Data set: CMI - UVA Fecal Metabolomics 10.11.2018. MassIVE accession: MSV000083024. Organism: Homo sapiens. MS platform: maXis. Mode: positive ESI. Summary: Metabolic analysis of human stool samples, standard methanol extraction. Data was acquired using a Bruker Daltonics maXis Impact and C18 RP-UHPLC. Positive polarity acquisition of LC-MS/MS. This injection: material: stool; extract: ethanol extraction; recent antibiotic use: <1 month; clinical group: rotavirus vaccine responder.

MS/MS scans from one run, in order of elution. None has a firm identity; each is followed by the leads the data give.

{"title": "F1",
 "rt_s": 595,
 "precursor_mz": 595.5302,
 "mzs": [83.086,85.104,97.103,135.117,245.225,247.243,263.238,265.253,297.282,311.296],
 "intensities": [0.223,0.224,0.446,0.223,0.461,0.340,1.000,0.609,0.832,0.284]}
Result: Tentative composition C37H71O5+.
Annotated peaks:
- m/z 311.296 C20H39O2+
- m/z 265.253 C18H33O+
- m/z 263.238 C18H31O+
- m/z 247.243 C18H31+
- m/z 135.117 C10H15+
- m/z 83.086 C6H11+

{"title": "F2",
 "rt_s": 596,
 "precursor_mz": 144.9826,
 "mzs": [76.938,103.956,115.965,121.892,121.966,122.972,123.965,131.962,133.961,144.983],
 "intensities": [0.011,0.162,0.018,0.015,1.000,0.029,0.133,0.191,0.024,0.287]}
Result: Likely inorganic or metal-containing ion. Estimated probability 0.80.

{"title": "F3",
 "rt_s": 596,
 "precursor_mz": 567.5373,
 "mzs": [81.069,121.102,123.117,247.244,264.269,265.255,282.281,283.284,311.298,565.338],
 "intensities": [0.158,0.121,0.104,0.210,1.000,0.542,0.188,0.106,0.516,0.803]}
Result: Ion formula C36H71O4+; adduct and structure open. A better scan would help confirm this. Some main peaks are unassigned, so the spectrum may be mixed.

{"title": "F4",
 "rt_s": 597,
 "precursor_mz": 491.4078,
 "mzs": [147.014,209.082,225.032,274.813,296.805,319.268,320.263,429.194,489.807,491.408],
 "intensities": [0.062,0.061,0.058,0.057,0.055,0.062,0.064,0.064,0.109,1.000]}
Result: Tentative composition C29H56NaO4+. This ion alone may not settle the call.

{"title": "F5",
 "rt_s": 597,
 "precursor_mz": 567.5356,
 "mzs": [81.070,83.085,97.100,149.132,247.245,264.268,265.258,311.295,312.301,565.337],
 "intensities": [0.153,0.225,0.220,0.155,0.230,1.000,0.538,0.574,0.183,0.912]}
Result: Ion formula C36H71O4+; adduct and structure open. A better scan would help confirm this. Some main peaks are unassigned, so the spectrum may be mixed.

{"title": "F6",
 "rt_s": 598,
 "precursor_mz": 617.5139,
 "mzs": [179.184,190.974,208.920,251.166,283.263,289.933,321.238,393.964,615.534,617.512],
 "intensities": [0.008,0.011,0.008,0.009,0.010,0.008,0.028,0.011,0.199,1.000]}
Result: Tentative composition C37H70NaO5+. This ion alone may not settle the call.

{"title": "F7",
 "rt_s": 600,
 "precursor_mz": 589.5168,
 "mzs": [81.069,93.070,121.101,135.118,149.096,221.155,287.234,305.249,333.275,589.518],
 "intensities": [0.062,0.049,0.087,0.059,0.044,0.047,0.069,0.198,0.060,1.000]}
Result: Tentative composition C36H70NaO4+. A better scan would help confirm this. Estimated probability 0.70.
Annotated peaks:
- m/z 589.518 C36H70NaO4+ (precursor)
- m/z 305.249 C20H33O2+
- m/z 287.234 C18H32NaO+
- m/z 221.155 C14H21O2+
- m/z 149.096 C10H13O+
- m/z 135.118 C10H15+
- m/z 121.101 C9H13+
- m/z 93.070 C7H9+

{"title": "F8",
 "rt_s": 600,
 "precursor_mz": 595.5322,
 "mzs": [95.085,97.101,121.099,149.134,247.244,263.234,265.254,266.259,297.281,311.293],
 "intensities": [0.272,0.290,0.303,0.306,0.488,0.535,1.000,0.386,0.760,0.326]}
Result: Tentative composition C37H71O5+.

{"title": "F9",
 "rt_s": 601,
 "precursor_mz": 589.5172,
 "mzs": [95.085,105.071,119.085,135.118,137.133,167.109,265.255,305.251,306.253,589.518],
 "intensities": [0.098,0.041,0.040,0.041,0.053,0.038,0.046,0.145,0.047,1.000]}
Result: Tentative composition C36H70NaO4+. A better scan would help confirm this.

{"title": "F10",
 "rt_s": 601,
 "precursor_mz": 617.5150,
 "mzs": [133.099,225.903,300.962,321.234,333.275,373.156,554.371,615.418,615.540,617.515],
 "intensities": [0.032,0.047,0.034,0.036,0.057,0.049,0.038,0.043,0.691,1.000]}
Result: Tentative composition C37H70NaO5+. This ion alone may not settle the call.
